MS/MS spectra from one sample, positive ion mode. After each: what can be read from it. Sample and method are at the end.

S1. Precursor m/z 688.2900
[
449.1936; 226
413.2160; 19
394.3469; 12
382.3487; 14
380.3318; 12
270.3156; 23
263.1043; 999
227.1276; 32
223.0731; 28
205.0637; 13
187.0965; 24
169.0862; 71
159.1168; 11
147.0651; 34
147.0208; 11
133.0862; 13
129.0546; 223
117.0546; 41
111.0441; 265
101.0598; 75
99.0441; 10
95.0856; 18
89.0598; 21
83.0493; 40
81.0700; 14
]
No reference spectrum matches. Ranked ion formulas (unconfirmed): C34H46N3O10S+, score 0.12. By mass alone: 169.0862 C9H13O3+, 129.0546 C6H9O3+, 111.0441 C6H7O2+, 101.0598 C5H9O2+. Retention 635 s.

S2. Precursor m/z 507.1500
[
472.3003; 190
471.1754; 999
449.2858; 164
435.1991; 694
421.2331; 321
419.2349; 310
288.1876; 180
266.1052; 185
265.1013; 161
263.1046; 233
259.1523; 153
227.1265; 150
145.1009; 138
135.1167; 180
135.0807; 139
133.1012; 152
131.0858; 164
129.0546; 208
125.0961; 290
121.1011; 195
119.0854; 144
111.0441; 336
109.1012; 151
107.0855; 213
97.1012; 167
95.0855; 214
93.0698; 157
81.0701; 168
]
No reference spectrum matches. No confident formula. By mass alone: 145.1009 C11H13+, 135.1167 C10H15+, 135.0807 C9H11O+, 133.1012 C10H13+, 131.0858 C10H11+, 129.0546 C6H9O3+, 125.0961 C8H13O+, 121.1011 C9H13+, 119.0854 C9H11+, 111.0441 C6H7O2+, 109.1012 C8H13+, 107.0855 C8H11+, 97.1012 C7H13+, 95.0855 C7H11+, 93.0698 C7H9+, 81.0701 C6H9+. Retention 622 s.

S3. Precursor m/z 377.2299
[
377.2303; 999 [precursor]
359.2946; 142
359.2018; 52
300.2032; 37
281.1895; 41 [C20H25O+ (loss of H9NaO4)]
197.1324; 43 [C15H17+ (loss of C5H17NaO5)]
187.9599; 36
185.9632; 43
183.1168; 39 [C14H15+ (loss of C6H19NaO5)]
177.0908; 38 [C11H13O2+]
171.1168; 41 [C13H15+]
169.1011; 36 [C13H13+]
159.1167; 45 [C12H15+]
157.1013; 46 [C12H13+]
145.1012; 54 [C11H13+]
143.0855; 37 [C11H11+]
133.1011; 75 [C10H13+]
131.0855; 54 [C10H11+]
121.1013; 49 [C9H13+]
119.0856; 60 [C9H11+]
109.1012; 86 [C8H13+]
107.0855; 51 [C8H11+]
105.0699; 73 [C8H9+]
95.0855; 77 [C7H11+]
93.0699; 72 [C7H9+]
91.0543; 49 [C7H7+]
81.0700; 78 [C6H9+]
79.0544; 35 [C6H7+]
]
Best ion formula, uncertain: C20H34NaO5+. Retention 629 s.

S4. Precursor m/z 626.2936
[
449.1934; 183 [C21H34ClO8+ (loss of C7H15NO4)]
413.2145; 16
387.2014; 248 [C19H31O8+]
271.3183; 23
270.3152; 530 [C18H40N+]
263.1042; 984 [C12H20ClO4+]
227.1276; 63 [C12H19O4+]
223.0727; 22
205.0628; 20
201.1120; 999 [C10H17O4+]
199.0936; 24
187.0964; 31
171.0632; 22
169.0859; 124 [C9H13O3+]
161.0809; 41 [C7H13O4+]
155.0677; 21
147.0650; 23
147.0208; 16
143.0703; 121 [C7H11O3+]
129.0546; 266 [C6H9O3+]
127.0368; 20
123.0805; 15
115.0753; 77 [C6H11O2+]
111.0440; 595 [C6H7O2+]
101.0597; 82 [C5H9O2+]
97.0647; 24
95.0854; 17
83.0492; 72 [C5H7O+]
]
Best ion formula, uncertain: C28H49ClNO12+. Retention 621 s.

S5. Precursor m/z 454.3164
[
373.2371; 574 [C23H33O4+ (loss of C2H11NO2)]
341.2109; 287 [C22H29O3+ (loss of C3H15NO3)]
313.2154; 520
299.1999; 139
281.1894; 999
257.1532; 139
253.1947; 673
243.1377; 138 [C16H19O2+]
239.1429; 186 [C17H19O+]
227.1429; 348 [C16H19O+]
225.1273; 414 [C16H17O+]
211.1478; 224 [C16H19+]
199.1114; 140 [C14H15O+]
197.1322; 559 [C15H17+]
183.1166; 280 [C14H15+]
171.1166; 194 [C13H15+]
171.0803; 404 [C12H11O+]
169.1010; 202 [C13H13+]
159.1167; 195 [C12H15+]
157.1011; 210 [C12H13+]
155.0854; 218 [C12H11+]
145.1010; 161 [C11H13+]
143.0854; 203 [C11H11+]
119.0854; 147 [C9H11+]
109.1011; 161 [C8H13+]
105.0698; 152 [C8H9+]
95.0854; 151 [C7H11+]
89.0597; 228
]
Ion C25H44NO6+, likely [M+NH4]+ of C25H40O6; structure open. Retention 637 s.
Ranked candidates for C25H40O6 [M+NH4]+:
0.12 COC1CC2(OC)OC(OC)C3C(OC(C)=O)CC(C(C)=CCC=C(C)C)C3C2C1C
0.88 not listed

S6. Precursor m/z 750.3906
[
573.2912; 84 [C28H45O12+ (loss of C7H15NO4)]
515.2474; 12
387.2015; 352 [C19H31O8+]
356.3302; 12
354.3154; 15
227.1279; 73 [C12H19O4+]
201.1122; 999 [C10H17O4+]
187.0964; 21
169.0861; 104 [C9H13O3+]
161.0810; 64 [C7H13O4+]
143.0703; 96 [C7H11O3+]
141.0909; 10
129.0546; 109 [C6H9O3+]
115.0754; 73 [C6H11O2+]
111.0441; 292 [C6H7O2+]
97.0648; 29
95.0855; 12
83.0493; 50 [C5H7O+]
]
Ion C35H60NO16+, likely [M+NH4]+ of C35H56O16; structure open. Retention 620 s.

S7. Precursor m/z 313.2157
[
313.2158; 245 [precursor]
295.1685; 54
281.1895; 141 [C20H25O+ (loss of CH4O)]
271.2054; 127 [C19H27O+ (loss of C2H2O)]
253.1949; 226 [C19H25+ (loss of C2H4O2)]
211.1482; 72 [C16H19+ (loss of C5H10O2)]
197.1324; 158 [C15H17+ (loss of C6H12O2)]
185.1324; 59 [C14H17+ (loss of C7H12O2)]
183.1169; 99 [C14H15+ (loss of C7H14O2)]
171.1169; 73 [C13H15+ (loss of C8H14O2)]
169.1011; 93 [C13H13+ (loss of C8H16O2)]
159.1169; 75 [C12H15+ (loss of C9H14O2)]
157.1012; 84 [C12H13+ (loss of C9H16O2)]
155.0856; 73 [C12H11+ (loss of C9H18O2)]
149.0234; 463
145.1011; 83 [C11H13+ (loss of C10H16O2)]
143.0855; 70 [C11H11+ (loss of C10H18O2)]
133.1012; 57 [C10H13+ (loss of C11H16O2)]
131.0856; 52 [C10H11+ (loss of C11H18O2)]
121.1011; 73 [C9H13+ (loss of C12H16O2)]
119.0856; 89 [C9H11+ (loss of C12H18O2)]
109.1012; 73 [C8H13+]
107.0855; 65 [C8H11+]
105.0699; 77 [C8H9+]
95.0855; 102 [C7H11+]
93.0699; 73 [C7H9+]
91.0542; 999 [C7H7+]
81.0701; 94 [C6H9+]
]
Best ion formula, uncertain: C21H29O2+. Retention 630 s.

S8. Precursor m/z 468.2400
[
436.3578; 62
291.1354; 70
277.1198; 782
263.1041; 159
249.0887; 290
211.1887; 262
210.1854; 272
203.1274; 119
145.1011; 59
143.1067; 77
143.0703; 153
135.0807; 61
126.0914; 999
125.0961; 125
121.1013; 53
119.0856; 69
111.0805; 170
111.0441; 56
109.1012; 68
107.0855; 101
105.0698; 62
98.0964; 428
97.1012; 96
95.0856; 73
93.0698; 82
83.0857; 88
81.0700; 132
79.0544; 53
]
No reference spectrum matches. No confident formula. By mass alone: 145.1011 C11H13+, 143.1067 C8H15O2+, 143.0703 C7H11O3+, 135.0807 C9H11O+, 126.0914 C7H12NO+, 125.0961 C8H13O+, 121.1013 C9H13+, 119.0856 C9H11+, 111.0805 C7H11O+, 111.0441 C6H7O2+, 109.1012 C8H13+, 107.0855 C8H11+, 105.0698 C8H9+, 98.0964 C6H12N+, 97.1012 C7H13+, 95.0856 C7H11+, 93.0698 C7H9+, 83.0857 C6H11+, 81.0700 C6H9+, 79.0544 C6H7+. Retention 623 s.

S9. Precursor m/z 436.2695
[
418.3478; 338
299.2001; 474 [C20H27O2+ (loss of C4H11NO4)]
253.1959; 178 [C19H25+ (loss of C5H13NO6)]
250.1669; 163
243.1380; 272 [C16H19O2+ (loss of C8H19NO4)]
223.1170; 208 [C9H19O6+]
222.1362; 192
197.1898; 190 [C13H25O+]
197.1323; 177 [C15H17+]
171.1380; 353 [C10H19O2+]
157.1012; 164 [C12H13+]
147.1165; 163 [C11H15+]
145.1011; 237 [C11H13+]
133.1013; 189 [C10H13+]
131.0855; 151 [C10H11+]
121.1011; 170 [C9H13+]
119.0857; 179 [C9H11+]
117.0546; 999 [C5H9O3+]
109.1012; 443 [C8H13+]
107.0856; 180 [C8H11+]
105.0698; 276 [C8H9+]
99.0806; 189 [C6H11O+]
99.0441; 328 [C5H7O2+]
95.0855; 360 [C7H11+]
93.0699; 175 [C7H9+]
88.0216; 145
83.0856; 163 [C6H11+]
81.0700; 358 [C6H9+]
]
Best ion formula, uncertain: C24H38NO6+. Retention 618 s.
Ranked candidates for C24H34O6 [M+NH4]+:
0.04 CC(=O)OC1CC2=C(COC2=O)C2(C)C(OC(C)=O)CC3C(C)(C)CCCC3(C)C12
0.04 CC(=O)OC1C=C2C(=O)OCC2C2(C)C(OC(C)=O)CC3C(C)(C)CCCC3(C)C12
0.03 C=C1CCC2C(C)(COC(C)=O)C(OC(C)=O)CCC2(C)C1CCC1=CCOC1=O
0.89 not listed

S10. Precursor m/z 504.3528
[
327.2530; 57 [C19H35O4+ (loss of C7H15NO4)]
309.2418; 315 [C19H33O3+ (loss of C7H17NO5)]
295.2263; 999 [C18H31O3+]
277.2159; 586 [C18H29O2+]
259.2054; 70 [C18H27O+]
241.1950; 38
217.1430; 46 [C11H21O4+]
169.1223; 82 [C10H17O2+]
165.1274; 75 [C11H17O+]
163.1117; 55 [C11H15O+]
161.1325; 53 [C12H17+]
151.1118; 47 [C10H15O+]
147.1168; 48 [C11H15+]
141.1273; 105 [C9H17O+]
135.1167; 56 [C10H15+]
133.1012; 40 [C10H13+]
125.0961; 47 [C8H13O+]
121.1012; 66 [C9H13+]
113.0960; 56 [C7H13O+]
111.0441; 53 [C6H7O2+]
109.1012; 50 [C8H13+]
107.0855; 60 [C8H11+]
99.0805; 83 [C6H11O+]
97.1012; 45 [C7H13+]
95.0855; 69 [C7H11+]
93.0699; 48 [C7H9+]
83.0857; 38
81.0700; 62 [C6H9+]
]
Ion C26H50NO8+, likely [M+NH4]+ of C26H46O8; structure open. Retention 633 s.

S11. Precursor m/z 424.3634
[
407.3370; 461 [C22H47O6+ (loss of NH3)]
406.3474; 58
283.2053; 47
269.2255; 33
239.1490; 462 [C10H23O6+ (loss of C12H27N)]
195.1227; 58 [C8H19O5+]
184.9919; 47
177.1123; 152
159.1169; 41 [C12H15+]
151.0966; 64 [C6H15O4+]
147.1169; 32
145.1012; 44 [C11H13+]
133.0860; 741
131.0853; 35
121.1012; 37
119.0857; 45 [C9H11+]
111.1169; 55 [C8H15+]
109.1011; 47 [C8H13+]
107.0855; 40 [C8H11+]
105.0699; 41 [C8H9+]
99.1168; 50 [C7H15+]
97.1013; 68 [C7H13+]
95.0856; 44 [C7H11+]
93.0699; 36
89.0598; 999
85.1013; 339 [C6H13+]
83.0856; 37
81.0701; 46 [C6H9+]
]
[M+NH4]+ of C22H46O6; probably Laureth-5, CCCCCCCCCCCCOCCOCCOCCOCCOCCO or a near isomer. Retention 638 s.
Ranked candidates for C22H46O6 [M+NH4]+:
0.79 Laureth-5, CCCCCCCCCCCCOCCOCCOCCOCCOCCO
0.21 not listed

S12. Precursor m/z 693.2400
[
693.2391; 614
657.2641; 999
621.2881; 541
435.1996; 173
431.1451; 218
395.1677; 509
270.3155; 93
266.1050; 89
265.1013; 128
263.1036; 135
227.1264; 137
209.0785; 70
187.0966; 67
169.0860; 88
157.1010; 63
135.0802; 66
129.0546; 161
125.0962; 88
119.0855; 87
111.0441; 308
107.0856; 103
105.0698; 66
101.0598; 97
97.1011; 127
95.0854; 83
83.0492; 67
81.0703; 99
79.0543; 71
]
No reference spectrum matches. No confident formula. Precursor loses HCl to 657.2641. By mass alone: 157.1010 C12H13+, 135.0802 C9H11O+, 129.0546 C6H9O3+, 125.0962 C8H13O+, 119.0855 C9H11+, 111.0441 C6H7O2+, 107.0856 C8H11+, 105.0698 C8H9+, 101.0598 C5H9O2+, 97.1011 C7H13+, 95.0854 C7H11+, 83.0492 C5H7O+, 81.0703 C6H9+, 79.0543 C6H7+. Retention 635 s.

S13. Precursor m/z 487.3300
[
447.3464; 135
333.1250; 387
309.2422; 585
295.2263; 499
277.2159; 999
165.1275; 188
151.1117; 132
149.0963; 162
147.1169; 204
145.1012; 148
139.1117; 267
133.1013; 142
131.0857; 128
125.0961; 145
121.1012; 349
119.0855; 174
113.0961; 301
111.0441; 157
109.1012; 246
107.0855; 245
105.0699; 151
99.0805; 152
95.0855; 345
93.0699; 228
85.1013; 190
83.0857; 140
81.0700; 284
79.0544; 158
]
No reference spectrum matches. No confident formula. By mass alone: 165.1275 C11H17O+, 151.1117 C10H15O+, 149.0963 C10H13O+, 147.1169 C11H15+, 145.1012 C11H13+, 139.1117 C9H15O+, 133.1013 C10H13+, 131.0857 C10H11+, 125.0961 C8H13O+, 121.1012 C9H13+, 119.0855 C9H11+, 113.0961 C7H13O+, 111.0441 C6H7O2+, 109.1012 C8H13+, 107.0855 C8H11+, 105.0699 C8H9+, 99.0805 C6H11O+, 95.0855 C7H11+, 93.0699 C7H9+, 85.1013 C6H13+, 83.0857 C6H11+, 81.0700 C6H9+, 79.0544 C6H7+. Retention 636 s.

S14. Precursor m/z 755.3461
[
755.3436; 999 [precursor]
595.2725; 120
555.2413; 268 [C25H40NaO12+]
409.1834; 183 [C19H30NaO8+]
395.1685; 63
369.1520; 359 [C16H26NaO8+]
366.3162; 44
355.1371; 96 [C15H24NaO8+]
271.3188; 234
270.3153; 281
227.1262; 25 [C10H20NaO4+]
223.0943; 53 [C10H16NaO4+]
209.0787; 82 [C9H14NaO4+]
201.1119; 181 [C10H17O4+]
187.0960; 36 [C9H15O4+]
183.0629; 142 [C7H12NaO4+]
169.0470; 53 [C6H10NaO4+]
143.0702; 45 [C7H11O3+]
129.0547; 63 [C6H9O3+]
125.0960; 56 [C8H13O+]
119.0857; 23 [C9H11+]
115.0754; 58 [C6H11O2+]
111.0441; 222 [C6H7O2+]
109.1014; 35 [C8H13+]
105.0699; 36 [C8H9+]
93.0701; 31 [C7H9+]
83.0490; 41 [C5H7O+]
81.0700; 38 [C6H9+]
]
Ion C35H56NaO16+, likely [M+Na]+ of C35H56O16; structure open. Retention 620 s.

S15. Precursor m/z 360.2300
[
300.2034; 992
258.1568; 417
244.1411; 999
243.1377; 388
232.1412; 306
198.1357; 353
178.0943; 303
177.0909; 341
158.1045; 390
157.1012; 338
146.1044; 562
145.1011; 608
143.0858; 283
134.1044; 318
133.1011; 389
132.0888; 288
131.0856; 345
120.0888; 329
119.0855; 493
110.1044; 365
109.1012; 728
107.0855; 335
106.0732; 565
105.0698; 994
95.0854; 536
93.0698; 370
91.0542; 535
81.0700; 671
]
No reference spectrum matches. No confident formula. By mass alone: 157.1012 C12H13+, 145.1011 C11H13+, 143.0858 C11H11+, 133.1011 C10H13+, 131.0856 C10H11+, 119.0855 C9H11+, 109.1012 C8H13+, 107.0855 C8H11+, 105.0698 C8H9+, 95.0854 C7H11+, 93.0698 C7H9+, 91.0542 C7H7+, 81.0700 C6H9+. Retention 632 s.

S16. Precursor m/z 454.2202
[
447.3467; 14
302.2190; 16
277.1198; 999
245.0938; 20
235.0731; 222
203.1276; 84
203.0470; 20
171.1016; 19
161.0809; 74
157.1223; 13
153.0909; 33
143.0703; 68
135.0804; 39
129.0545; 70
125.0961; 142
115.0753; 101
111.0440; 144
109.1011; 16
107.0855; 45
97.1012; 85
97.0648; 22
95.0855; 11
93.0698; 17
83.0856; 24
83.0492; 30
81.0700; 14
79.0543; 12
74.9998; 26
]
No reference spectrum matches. Ranked ion formulas (unconfirmed): C19H37NO9P+, score 0.22. By mass alone: 161.0809 C7H13O4+, 143.0703 C7H11O3+, 129.0545 C6H9O3+, 125.0961 C8H13O+, 115.0753 C6H11O2+, 111.0440 C6H7O2+, 97.1012 C7H13+. Retention 614 s.

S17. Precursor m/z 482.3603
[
482.3601; 182 [precursor]
184.0733; 143 [C5H15NO4P+]
124.9998; 59 [C2H6O4P+]
104.1069; 999 [C5H14NO+]
86.0965; 105 [C5H12N+]
]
Likely the lipid LPC O-16:0 (C24H52NO6P, [M+H]+). Retention 622 s.

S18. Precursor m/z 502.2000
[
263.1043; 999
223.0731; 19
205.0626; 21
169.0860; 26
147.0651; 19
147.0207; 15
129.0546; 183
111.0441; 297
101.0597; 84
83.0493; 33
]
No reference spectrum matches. Ranked ion formulas (unconfirmed): C26H33NO7P+, score 0.15. By mass alone: 129.0546 C6H9O3+, 111.0441 C6H7O2+, 101.0597 C5H9O2+. Retention 621 s.

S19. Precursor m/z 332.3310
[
332.3307; 999 [precursor]
240.2685; 245 [C16H34N+ (loss of C7H8)]
120.0807; 10
91.0542; 400 [C7H7+]
]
[M]+ of C23H42N; a weak lead is Benzyl-dimethyl-tetradecylammonium, CCCCCCCCCCCCCC[N+](C)(C)Cc1ccccc1 or something close to it. Retention 626 s.
Ranked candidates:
0.63 Benzyl-dimethyl-tetradecylammonium, CCCCCCCCCCCCCC[N+](C)(C)Cc1ccccc1 as [M]+
0.03 Piptamine(antibiotic), CCCCCCCCCCCCCCCN(C)Cc1ccccc1 as [M+H]+
0.03 N-benzyl-14-methylpentadecan-1-amine, CC(C)CCCCCCCCCCCCCNCc1ccccc1 as [M+H]+
0.31 not listed

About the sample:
Source given for the study: environmental samples
Instrument: Q Exactive
Study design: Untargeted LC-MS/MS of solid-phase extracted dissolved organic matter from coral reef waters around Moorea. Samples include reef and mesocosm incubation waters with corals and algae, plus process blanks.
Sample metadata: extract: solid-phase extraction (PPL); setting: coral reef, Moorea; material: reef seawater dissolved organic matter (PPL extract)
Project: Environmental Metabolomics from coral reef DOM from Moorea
